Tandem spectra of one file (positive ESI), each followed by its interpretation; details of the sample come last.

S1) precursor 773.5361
573.3587;1 [C28H54NaO10+] 629.4154;1 773.5343;100 [C40H78NaO12+ precursor]
Annotation: [M+Na]+ of C40H78O12; probably CCCCCCCCCCCC(=O)OCCOCCOCCOCCOCCOCCOCCOCCOCCOC(=O)CCCCCCCCC or a near isomer. Class: Glycerolipids. This ion alone may not settle the call. Estimated probability 0.74. Retention 685 s.

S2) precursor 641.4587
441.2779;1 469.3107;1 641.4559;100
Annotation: C34H66NaO9+; most likely C34H66O9 as [M+Na]+. No structure assigned. Retention 691 s.

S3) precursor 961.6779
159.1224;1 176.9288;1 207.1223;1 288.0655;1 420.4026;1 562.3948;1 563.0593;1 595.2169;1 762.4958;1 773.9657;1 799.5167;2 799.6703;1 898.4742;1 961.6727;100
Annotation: Best ion formula, uncertain: C50H98NaO15+. This ion alone may not settle the call. Retention 744 s.

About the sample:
Source given for the study: environmental samples
Instrument: LTQ Orbitrap Elite
Material: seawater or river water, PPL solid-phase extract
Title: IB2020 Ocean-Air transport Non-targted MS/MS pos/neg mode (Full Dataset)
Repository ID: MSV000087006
